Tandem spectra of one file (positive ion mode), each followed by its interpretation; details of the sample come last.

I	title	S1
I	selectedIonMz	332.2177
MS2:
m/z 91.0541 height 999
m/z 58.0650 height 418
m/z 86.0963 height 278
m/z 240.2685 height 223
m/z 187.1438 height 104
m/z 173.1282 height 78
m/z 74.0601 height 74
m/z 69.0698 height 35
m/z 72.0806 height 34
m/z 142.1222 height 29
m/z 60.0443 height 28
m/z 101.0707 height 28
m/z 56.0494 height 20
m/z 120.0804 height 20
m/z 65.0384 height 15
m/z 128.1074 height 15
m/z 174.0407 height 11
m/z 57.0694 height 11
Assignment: Ion C15H30N3O5+, likely [M+H]+ of C15H29N3O5; structure open. This scan alone may not settle the call. Confidence 0.92. Elutes at 176 s. Collision energy 50.
Ranked candidates for C15H29N3O5 [M+H]+: Ile-Thr-Val, CCC(C)C(N)C(=O)NC(C(=O)NC(C(=O)O)C(C)C)C(C)O, p=0.45; Leu-Thr-Val, CC(C)CC(N)C(=O)NC(C(=O)NC(C(=O)O)C(C)C)C(C)O, p=0.07; something else, p=0.48
Annotated peaks: 58.0650 C3H8N+; 74.0601 C3H8NO+; 86.0963 C5H12N+; 91.0541 C7H7+; 173.1282 C8H17N2O2+ (loss of C7H13NO3); 187.1438 C9H19N2O2+ (loss of C6H11NO3)

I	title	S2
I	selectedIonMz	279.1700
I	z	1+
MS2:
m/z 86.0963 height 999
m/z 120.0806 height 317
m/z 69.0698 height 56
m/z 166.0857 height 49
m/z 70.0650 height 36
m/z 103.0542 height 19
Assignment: [M+H]+ of C15H22N2O3; a weak lead is H-Leu-Phe-OH, CC(C)CC(N)C(=O)NC(Cc1ccccc1)C(=O)O or something close to it. Class: Carboxylic acids and derivatives. Confidence 0.53. Elutes at 178 s. Collision energy 50.
Ranked candidates for C15H22N2O3 [M+H]+: H-Leu-Phe-OH, CC(C)CC(N)C(=O)NC(Cc1ccccc1)C(=O)O, p=0.53; H-Ile-Phe, CCC(C)C(N)C(=O)NC(Cc1ccccc1)C(=O)O, p=0.06; something else, p=0.41
Annotated peaks: 69.0698 C5H9+; 86.0963 C5H12N+ (loss of C10H11NO3); 120.0806 C8H10N+ (loss of C7H13NO3); 166.0857 C9H12NO2+ (loss of C6H11NO)

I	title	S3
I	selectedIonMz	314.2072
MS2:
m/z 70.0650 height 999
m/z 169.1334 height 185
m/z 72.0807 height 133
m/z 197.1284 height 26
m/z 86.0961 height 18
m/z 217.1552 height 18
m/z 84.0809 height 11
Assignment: [M+H]+ of C15H27N3O4; a weak lead is Pro-Val-Val, CC(C)C(NC(=O)C(NC(=O)C1CCCN1)C(C)C)C(=O)O or something close to it. Confidence 0.67. Elutes at 177 s. Collision energy 50.
Ranked candidates for C15H27N3O4 [M+H]+: Pro-Val-Val, CC(C)C(NC(=O)C(NC(=O)C1CCCN1)C(C)C)C(=O)O, p=0.67; something else, p=0.33
Annotated peaks: 70.0650 C4H8N+; 72.0807 C4H10N+; 169.1334 C9H17N2O+ (loss of C6H11NO3)

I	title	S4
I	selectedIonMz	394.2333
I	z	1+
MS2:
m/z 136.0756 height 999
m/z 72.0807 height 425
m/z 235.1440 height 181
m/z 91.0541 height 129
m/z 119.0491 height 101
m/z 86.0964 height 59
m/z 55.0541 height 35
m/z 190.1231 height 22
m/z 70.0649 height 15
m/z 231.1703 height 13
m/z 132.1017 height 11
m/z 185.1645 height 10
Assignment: [M+H]+ of C20H31N3O5; a weak lead is Tyr-Val-Leu, CC(C)CC(NC(=O)C(NC(=O)C(N)Cc1ccc(O)cc1)C(C)C)C(=O)O or something close to it. Confidence 0.52. Elutes at 177 s. Collision energy 50.
Ranked candidates for C20H31N3O5 [M+H]+: Tyr-Val-Leu, CC(C)CC(NC(=O)C(NC(=O)C(N)Cc1ccc(O)cc1)C(C)C)C(=O)O, p=0.25; Tyr-Val-Ile, CCC(C)C(NC(=O)C(NC(=O)C(N)Cc1ccc(O)cc1)C(C)C)C(=O)O, p=0.07; something else, p=0.68
Annotated peaks: 72.0807 C4H10N+; 86.0964 C5H12N+; 91.0541 C7H7+; 119.0491 C8H7O+; 136.0756 C8H10NO+; 235.1440 C13H19N2O2+ (loss of C7H13NO3)

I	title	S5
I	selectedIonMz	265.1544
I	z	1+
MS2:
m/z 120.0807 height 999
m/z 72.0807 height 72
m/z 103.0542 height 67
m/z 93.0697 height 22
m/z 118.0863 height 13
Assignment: Likely Phenylalanylvaline, CC(C)C(NC(=O)C(N)Cc1ccccc1)C(=O)O or a close isomer (C14H20N2O3, [M+H]+). Class: Carboxylic acids and derivatives. Confidence 0.79. Elutes at 176 s. Collision energy 50.
Ranked candidates for C14H20N2O3 [M+H]+: Phenylalanylvaline, CC(C)C(NC(=O)C(N)Cc1ccccc1)C(=O)O, p=0.79; something else, p=0.21
Annotated peaks: 72.0807 C4H10N+ (loss of C10H11NO3); 103.0542 C8H7+ (loss of C6H14N2O3); 120.0807 C8H10N+ (loss of C6H11NO3)

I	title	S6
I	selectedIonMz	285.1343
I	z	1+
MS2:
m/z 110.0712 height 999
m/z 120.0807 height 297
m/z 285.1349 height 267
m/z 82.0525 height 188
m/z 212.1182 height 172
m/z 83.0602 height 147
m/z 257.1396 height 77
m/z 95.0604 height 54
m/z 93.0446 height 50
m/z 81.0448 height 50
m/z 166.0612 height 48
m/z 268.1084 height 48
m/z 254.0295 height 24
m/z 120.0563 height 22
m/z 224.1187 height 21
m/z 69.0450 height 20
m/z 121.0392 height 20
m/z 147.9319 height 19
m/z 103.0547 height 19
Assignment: Likely CYCLO(-HIS-PHE), O=C1NC(Cc2cnc[nH]2)C(=O)NC1Cc1ccccc1 or a close isomer (C15H16N4O2, [M+H]+). Confidence 0.71. Elutes at 175 s. Collision energy 50.
Ranked candidates: CYCLO(-HIS-PHE), O=C1NC(Cc2cnc[nH]2)C(=O)NC1Cc1ccccc1 as [M+H]+, p=0.71; Phe-his, NC(Cc1ccccc1)C(=O)NC(Cc1cnc[nH]1)C(=O)O as [M+H-H2O]+, p=0.09; something else, p=0.20
Annotated peaks: 81.0448 C4H5N2+; 83.0602 C4H7N2+; 93.0446 C5H5N2+ (loss of C10H12N2O2); 95.0604 C5H7N2+ (loss of C10H10N2O2); 110.0712 C5H8N3+ (loss of C10H9NO2); 120.0807 C8H10N+ (loss of C7H7N3O2); 166.0612 C7H8N3O2+ (loss of C8H9N); 212.1182 C13H14N3+ (loss of C2H3NO2); 257.1396 C14H17N4O+ (loss of CO); 268.1084 C15H14N3O2+ (loss of NH3); 285.1349 C15H17N4O2+ precursor

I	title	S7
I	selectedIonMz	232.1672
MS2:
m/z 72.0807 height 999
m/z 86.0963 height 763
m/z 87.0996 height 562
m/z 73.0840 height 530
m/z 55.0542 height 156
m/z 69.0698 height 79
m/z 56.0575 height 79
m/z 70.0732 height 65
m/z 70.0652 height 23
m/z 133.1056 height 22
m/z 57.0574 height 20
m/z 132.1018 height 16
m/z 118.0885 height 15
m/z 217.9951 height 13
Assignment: Fragments with one fitting formula: 86.0963 C5H12N+, 72.0807 C4H10N+, 69.0698 C5H9+, 55.0542 C4H7+. Commonly read as 86.0963 (leucine or isoleucine immonium), though other structures fit. The spectrum may be mixed. Elutes at 174 s. Collision energy 50.

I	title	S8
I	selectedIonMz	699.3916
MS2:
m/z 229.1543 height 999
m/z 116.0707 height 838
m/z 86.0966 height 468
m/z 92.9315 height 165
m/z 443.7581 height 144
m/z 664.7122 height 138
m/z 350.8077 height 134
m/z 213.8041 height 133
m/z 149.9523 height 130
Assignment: Fragments with one fitting formula: 116.0707 C5H10NO2+, 86.0966 C5H12N+. Commonly read as 86.0966 (leucine or isoleucine immonium), though other structures fit. Elutes at 176 s. Collision energy 50.

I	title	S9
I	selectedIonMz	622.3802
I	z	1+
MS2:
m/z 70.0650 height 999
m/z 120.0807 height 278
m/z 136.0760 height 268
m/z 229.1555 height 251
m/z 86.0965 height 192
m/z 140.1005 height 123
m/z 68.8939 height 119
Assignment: Fragments with one fitting formula: 136.0760 C8H10NO+, 120.0807 C8H10N+, 86.0965 C5H12N+, 70.0650 C4H8N+. Commonly read as 136.0760 (tyrosine immonium), 120.0807 (phenylalanine immonium), 86.0965 (leucine or isoleucine immonium), though other structures fit. Elutes at 178 s. Collision energy 50.

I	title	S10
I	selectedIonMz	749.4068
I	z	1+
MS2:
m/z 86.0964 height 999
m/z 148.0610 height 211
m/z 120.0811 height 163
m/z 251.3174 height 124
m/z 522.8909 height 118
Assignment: Ion C36H57N6O11+, likely [M+H]+ of C36H56N6O11; structure open. This scan alone may not settle the call. Confidence 0.73. Elutes at 176 s. Collision energy 50.
Annotated peaks: 86.0964 C5H12N+; 120.0811 C8H10N+

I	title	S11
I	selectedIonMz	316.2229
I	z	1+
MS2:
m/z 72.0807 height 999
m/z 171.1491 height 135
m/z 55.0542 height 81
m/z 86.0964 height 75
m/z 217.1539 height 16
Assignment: Likely CC(C)C(N)C(=O)NC(C(=O)NC(C(=O)O)C(C)C)C(C)C or a close isomer (C15H29N3O4, [M+H]+). Class: Polypeptides. Confidence 0.77. Elutes at 174 s. Collision energy 50.
Ranked candidates for C15H29N3O4 [M+H]+: CC(C)C(N)C(=O)NC(C(=O)NC(C(=O)O)C(C)C)C(C)C, p=0.77; something else, p=0.23
Annotated peaks: 55.0542 C4H7+; 72.0807 C4H10N+; 86.0964 C5H12N+; 171.1491 C9H19N2O+ (loss of C6H11NO3)

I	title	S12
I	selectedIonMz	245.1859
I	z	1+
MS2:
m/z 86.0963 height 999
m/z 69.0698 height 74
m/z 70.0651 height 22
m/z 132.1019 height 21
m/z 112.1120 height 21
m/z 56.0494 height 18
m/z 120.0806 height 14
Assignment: [M+H]+ of C12H24N2O3; a weak lead is H-Leu-Ile-OH, CCC(C)C(NC(=O)C(N)CC(C)C)C(=O)O or something close to it. Class: Carboxylic acids and derivatives. Confidence 0.57. Elutes at 174 s. Collision energy 50.
Annotated peaks: 69.0698 C5H9+ (loss of C7H16N2O3); 86.0963 C5H12N+ (loss of C7H13NO3)

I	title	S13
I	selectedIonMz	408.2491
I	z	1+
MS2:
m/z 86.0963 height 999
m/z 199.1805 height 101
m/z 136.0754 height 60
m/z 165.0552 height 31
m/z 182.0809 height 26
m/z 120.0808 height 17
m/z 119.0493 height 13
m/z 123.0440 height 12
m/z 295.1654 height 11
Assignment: [M+H]+ of C21H33N3O5; a weak lead is Leu-Ile-Tyr, CCC(C)C(NC(=O)C(N)CC(C)C)C(=O)NC(Cc1ccc(O)cc1)C(=O)O or something close to it. Class: Polypeptides. Confidence 0.52. Elutes at 174 s. Collision energy 50.
Ranked candidates for C21H33N3O5 [M+H]+: Leu-Leu-Tyr, CC(C)CC(N)C(=O)NC(CC(C)C)C(=O)NC(Cc1ccc(O)cc1)C(=O)O, p=0.16; Ile-Leu-Tyr, CCC(C)C(N)C(=O)NC(CC(C)C)C(=O)NC(Cc1ccc(O)cc1)C(=O)O, p=0.09; Leu-Ile-Tyr, CCC(C)C(NC(=O)C(N)CC(C)C)C(=O)NC(Cc1ccc(O)cc1)C(=O)O, p=0.06; Ile-Ile-Tyr, CCC(C)C(N)C(=O)NC(C(=O)NC(Cc1ccc(O)cc1)C(=O)O)C(C)CC, p=0.04; something else, p=0.65
Annotated peaks: 86.0963 C5H12N+; 136.0754 C8H10NO+; 199.1805 C11H23N2O+

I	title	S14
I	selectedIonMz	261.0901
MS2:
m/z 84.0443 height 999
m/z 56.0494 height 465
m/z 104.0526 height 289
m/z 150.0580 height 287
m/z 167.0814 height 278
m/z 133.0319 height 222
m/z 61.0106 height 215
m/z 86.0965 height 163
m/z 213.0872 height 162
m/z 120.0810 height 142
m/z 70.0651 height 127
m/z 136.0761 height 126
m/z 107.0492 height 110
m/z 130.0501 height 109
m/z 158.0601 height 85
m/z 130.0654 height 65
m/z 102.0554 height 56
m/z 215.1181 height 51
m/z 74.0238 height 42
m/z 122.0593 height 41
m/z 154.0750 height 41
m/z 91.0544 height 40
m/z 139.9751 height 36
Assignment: [M+H]+ of C10H16N2O4S; a weak lead is PyroGlu-Met, CSCCC(NC(=O)C1CCC(=O)N1)C(=O)O or something close to it. Class: Carboxylic acids and derivatives. Confidence 0.61. Elutes at 175 s. Collision energy 50.
Ranked candidates for C10H16N2O4S [M+H]+: PyroGlu-Met, CSCCC(NC(=O)C1CCC(=O)N1)C(=O)O, p=0.24; something else, p=0.76
Annotated peaks: 56.0494 C3H6N+; 61.0106 C2H5S+; 70.0651 C4H8N+ (loss of C6H9NO4S); 74.0238 C2H4NO2+ (loss of C8H13NO2S); 84.0443 C4H6NO+ (loss of C6H11NO3S); 86.0965 C5H12N+ (loss of C5H5NO4S); 102.0554 C4H8NO2+ (loss of C6H9NO2S); 104.0526 C4H10NS+ (loss of C6H7NO4); 107.0492 C7H7O+ (loss of C3H10N2O3S); 120.0810 C8H10N+ (loss of C2H7NO4S); 122.0593 C7H8NO+ (loss of C3H9NO3S); 130.0501 C5H8NO3+ (loss of C5H9NOS); 130.0654 C9H8N+ (loss of CH9NO4S); 133.0319 C5H9O2S+ (loss of C5H8N2O2); 136.0761 C8H10NO+ (loss of C2H7NO3S); 150.0580 C5H12NO2S+ (loss of C5H5NO2); 158.0601 C10H8NO+ (loss of H9NO3S); 167.0814 C8H11N2O2+ (loss of C2H6O2S); 213.0872 C9H13N2O4+ (loss of CH4S)

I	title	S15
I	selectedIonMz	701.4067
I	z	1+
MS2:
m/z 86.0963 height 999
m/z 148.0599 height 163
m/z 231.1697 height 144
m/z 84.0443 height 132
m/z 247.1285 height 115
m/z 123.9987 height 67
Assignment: Ion formula probably C32H57N6O11+. Confidence 0.66. Elutes at 178 s. Collision energy 50.
Annotated peaks: 84.0443 C4H6NO+; 86.0963 C5H12N+; 148.0599 C5H10NO4+; 231.1697 C11H23N2O3+; 247.1285 C10H19N2O5+

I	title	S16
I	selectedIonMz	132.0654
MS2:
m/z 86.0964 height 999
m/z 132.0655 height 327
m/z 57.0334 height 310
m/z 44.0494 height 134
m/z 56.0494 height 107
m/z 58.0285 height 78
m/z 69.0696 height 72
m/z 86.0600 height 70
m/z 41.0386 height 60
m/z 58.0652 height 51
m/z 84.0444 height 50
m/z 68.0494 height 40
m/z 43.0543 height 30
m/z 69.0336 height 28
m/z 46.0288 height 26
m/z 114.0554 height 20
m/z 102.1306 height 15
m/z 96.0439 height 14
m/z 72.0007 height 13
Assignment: Ion formula C5H10NO3+; adduct and structure open. Much of the strong signal is not assigned to this ion. The spectrum may be mixed. Elutes at 175 s. Collision energy 50.

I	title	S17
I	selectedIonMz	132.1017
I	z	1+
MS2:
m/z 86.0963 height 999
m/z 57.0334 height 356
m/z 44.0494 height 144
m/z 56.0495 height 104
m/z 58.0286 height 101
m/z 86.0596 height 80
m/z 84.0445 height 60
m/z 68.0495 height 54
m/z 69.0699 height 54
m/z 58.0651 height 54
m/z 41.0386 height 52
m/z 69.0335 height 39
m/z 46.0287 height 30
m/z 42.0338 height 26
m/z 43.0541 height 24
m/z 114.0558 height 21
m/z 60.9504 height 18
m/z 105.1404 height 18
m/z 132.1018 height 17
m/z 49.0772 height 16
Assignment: Likely Leucine, CC(C)CC(N)C(=O)O or a close isomer (C6H13NO2, [M+H]+). Confidence 0.83. Elutes at 178 s. Collision energy 50.
Ranked candidates for C6H13NO2 [M+H]+: Leucine, CC(C)CC(N)C(=O)O, p=0.83; something else, p=0.17
Annotated peaks: 41.0386 C3H5+ (loss of C3H9NO2); 44.0494 C2H6N+ (loss of C4H8O2); 56.0495 C3H6N+ (loss of C3H8O2); 57.0334 C3H5O+ (loss of C3H9NO); 58.0286 C2H4NO+ (loss of C4H10O); 58.0651 C3H8N+ (loss of C3H6O2); 68.0495 C4H6N+ (loss of C2H8O2); 69.0699 C5H9+ (loss of CH5NO2); 84.0445 C4H6NO+ (loss of C2H8O); 86.0596 C4H8NO+ (loss of C2H6O); 86.0963 C5H12N+ (loss of CH2O2); 132.1018 C6H14NO2+ precursor

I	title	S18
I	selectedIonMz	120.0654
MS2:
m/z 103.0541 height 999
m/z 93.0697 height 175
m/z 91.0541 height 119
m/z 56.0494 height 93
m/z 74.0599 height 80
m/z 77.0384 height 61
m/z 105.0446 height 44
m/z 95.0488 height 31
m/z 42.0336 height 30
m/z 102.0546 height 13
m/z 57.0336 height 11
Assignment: Ion formula C4H10NO3+; adduct and structure open. The spectrum may be mixed. Elutes at 177 s. Collision energy 50.

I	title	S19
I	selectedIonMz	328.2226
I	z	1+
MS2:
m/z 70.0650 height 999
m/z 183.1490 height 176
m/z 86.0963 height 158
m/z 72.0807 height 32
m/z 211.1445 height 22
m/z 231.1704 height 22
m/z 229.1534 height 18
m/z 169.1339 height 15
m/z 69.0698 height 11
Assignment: [M+H]+ of C16H29N3O4; a weak lead is CCC(C)C(NC(=O)C1CCCN1C(=O)C(N)C(C)C)C(=O)O or something close to it. Confidence 0.52. Elutes at 177 s. Collision energy 50.
Ranked candidates for C16H29N3O4 [M+H]+: Ile-Pro-Val, CCC(C)C(N)C(=O)N1CCCC1C(=O)NC(C(=O)O)C(C)C, p=0.28; Leu-Pro-Val, CC(C)CC(N)C(=O)N1CCCC1C(=O)NC(C(=O)O)C(C)C, p=0.10; CCC(C)C(NC(=O)C1CCCN1C(=O)C(N)C(C)C)C(=O)O, p=0.03; something else, p=0.59
Annotated peaks: 70.0650 C4H8N+; 86.0963 C5H12N+; 183.1490 C10H19N2O+ (loss of C6H11NO3)

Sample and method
Organism or sample type: Escherichia coli
Acquired on: Thermo Orbitrap Exploris 240
Time: 4 h
Strain: clinical isolate
Material: culture supernatant
Dose: 4x MIC
Dataset: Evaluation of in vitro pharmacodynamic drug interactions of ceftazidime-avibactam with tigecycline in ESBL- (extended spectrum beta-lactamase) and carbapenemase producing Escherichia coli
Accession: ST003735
